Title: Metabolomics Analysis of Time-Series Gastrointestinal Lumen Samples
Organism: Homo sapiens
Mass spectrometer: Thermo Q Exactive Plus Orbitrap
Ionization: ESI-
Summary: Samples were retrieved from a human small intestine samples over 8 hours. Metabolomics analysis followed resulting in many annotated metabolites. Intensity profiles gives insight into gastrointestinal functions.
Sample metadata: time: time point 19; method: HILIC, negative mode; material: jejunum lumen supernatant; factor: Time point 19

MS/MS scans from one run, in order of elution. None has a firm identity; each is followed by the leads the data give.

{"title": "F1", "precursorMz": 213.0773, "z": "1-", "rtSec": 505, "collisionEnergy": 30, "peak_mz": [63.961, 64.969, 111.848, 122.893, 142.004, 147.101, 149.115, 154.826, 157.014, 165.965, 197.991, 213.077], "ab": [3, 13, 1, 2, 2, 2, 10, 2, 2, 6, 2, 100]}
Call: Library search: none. No confident formula. Precursor loses C4H8 to 157.014.

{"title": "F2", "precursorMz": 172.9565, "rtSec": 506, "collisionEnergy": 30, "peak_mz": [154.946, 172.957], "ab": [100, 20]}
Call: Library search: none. Formula candidates: C5H2ClN2OS- 0.40. Precursor loses H2O to 154.946.

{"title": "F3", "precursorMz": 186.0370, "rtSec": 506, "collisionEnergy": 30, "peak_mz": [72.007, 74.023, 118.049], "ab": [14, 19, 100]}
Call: C5H9NNaO5-; most likely C4H9NO3 as [M-H+HCOONa]-. No structure assigned. This ion alone may not settle the call. Estimated probability 0.83.
Annotated peaks: 74.023 C2H4NO2-; 118.049 C4H8NO3- (CHNaO2 lost)

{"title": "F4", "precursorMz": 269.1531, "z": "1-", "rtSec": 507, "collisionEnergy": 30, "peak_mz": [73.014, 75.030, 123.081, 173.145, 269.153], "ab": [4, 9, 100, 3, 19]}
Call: Best ion formula, uncertain: C18H21O2-. Estimated probability 0.68.
Annotated peaks: 123.081 C8H11O-; 269.153 C18H21O2- precursor

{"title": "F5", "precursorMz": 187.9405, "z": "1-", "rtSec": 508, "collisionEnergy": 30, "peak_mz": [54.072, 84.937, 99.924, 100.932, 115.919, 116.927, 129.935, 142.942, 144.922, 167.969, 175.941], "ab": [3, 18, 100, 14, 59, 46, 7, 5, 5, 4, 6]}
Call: Reads as inorganic or metal-containing ion. Estimated probability 0.80.

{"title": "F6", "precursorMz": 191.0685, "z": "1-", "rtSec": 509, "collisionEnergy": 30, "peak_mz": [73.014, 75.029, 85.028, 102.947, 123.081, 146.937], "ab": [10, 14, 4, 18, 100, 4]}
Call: Best ion formula, uncertain: C9H12NaO3-. This ion alone may not settle the call. Estimated probability 0.71.
Annotated peaks: 123.081 C8H11O- (CHNaO2 lost)

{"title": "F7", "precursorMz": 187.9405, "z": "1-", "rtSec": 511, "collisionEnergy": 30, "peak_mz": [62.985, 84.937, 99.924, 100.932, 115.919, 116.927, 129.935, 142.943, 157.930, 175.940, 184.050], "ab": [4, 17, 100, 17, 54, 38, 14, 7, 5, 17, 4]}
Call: Reads as inorganic or metal-containing ion. Estimated probability 0.80.

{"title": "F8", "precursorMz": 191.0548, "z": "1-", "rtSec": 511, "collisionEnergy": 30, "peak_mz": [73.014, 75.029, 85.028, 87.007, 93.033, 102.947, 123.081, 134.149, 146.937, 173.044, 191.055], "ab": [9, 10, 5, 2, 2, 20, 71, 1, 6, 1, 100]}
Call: Composition C7H11O6-; not identified further. This scan alone may not settle the call. Some main peaks are unassigned, so the spectrum may be mixed. The spectrum may be mixed.

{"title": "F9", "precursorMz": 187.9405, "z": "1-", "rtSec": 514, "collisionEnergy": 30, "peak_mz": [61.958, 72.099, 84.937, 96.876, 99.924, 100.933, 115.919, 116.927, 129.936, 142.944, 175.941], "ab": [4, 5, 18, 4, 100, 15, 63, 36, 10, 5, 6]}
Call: Reads as inorganic or metal-containing ion. Estimated probability 0.80.

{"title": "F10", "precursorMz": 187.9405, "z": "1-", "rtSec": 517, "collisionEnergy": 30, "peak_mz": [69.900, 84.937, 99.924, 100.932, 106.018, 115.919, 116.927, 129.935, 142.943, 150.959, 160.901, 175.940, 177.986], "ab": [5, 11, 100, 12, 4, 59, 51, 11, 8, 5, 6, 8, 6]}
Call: Reads as inorganic or metal-containing ion. Estimated probability 0.80.

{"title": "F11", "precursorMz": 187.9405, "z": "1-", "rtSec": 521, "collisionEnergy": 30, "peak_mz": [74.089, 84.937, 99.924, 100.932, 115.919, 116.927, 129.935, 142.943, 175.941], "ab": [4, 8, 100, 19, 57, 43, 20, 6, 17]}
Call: Reads as inorganic or metal-containing ion. Estimated probability 0.80.

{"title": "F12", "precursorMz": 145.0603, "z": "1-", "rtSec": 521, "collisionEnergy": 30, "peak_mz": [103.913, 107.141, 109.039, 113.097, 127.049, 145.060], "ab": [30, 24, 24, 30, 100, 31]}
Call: C5H9N2O3-; most likely C5H10N2O3 as [M-H]-. No structure assigned. Estimated probability 0.77.
Structure candidates for C5H10N2O3 [M-H]-, most likely first: Glutamine, NC(=O)CCC(N)C(=O)O 0.32; Isoglutamine, NC(=O)C(N)CCC(=O)O 0.04; none of these 0.64
Annotated peaks: 109.039 C5H5N2O- (2 H2O lost); 127.049 C5H7N2O2- (H2O lost); 145.060 C5H9N2O3- precursor

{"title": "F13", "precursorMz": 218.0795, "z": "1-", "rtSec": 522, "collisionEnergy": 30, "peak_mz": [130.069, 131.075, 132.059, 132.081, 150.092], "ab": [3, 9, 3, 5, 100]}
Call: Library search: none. Formula candidates: C12H12NO3- 0.59. If right, neutral C12H13NO3, [M-H]-.

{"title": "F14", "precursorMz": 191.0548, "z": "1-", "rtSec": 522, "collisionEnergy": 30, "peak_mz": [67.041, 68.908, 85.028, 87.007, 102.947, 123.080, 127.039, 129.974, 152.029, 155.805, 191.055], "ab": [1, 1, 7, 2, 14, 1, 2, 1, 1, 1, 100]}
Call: Best ion formula, uncertain: C7H11O6-.

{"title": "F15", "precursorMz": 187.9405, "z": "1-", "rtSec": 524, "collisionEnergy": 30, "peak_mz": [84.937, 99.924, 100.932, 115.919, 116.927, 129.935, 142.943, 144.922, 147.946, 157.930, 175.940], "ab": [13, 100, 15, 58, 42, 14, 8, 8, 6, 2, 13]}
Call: Reads as inorganic or metal-containing ion. Estimated probability 0.80.

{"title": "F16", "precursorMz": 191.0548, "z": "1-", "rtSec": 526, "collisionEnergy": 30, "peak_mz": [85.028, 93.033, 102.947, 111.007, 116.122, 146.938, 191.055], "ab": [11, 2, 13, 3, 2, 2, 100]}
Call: Composition C7H11O6-; not identified further.
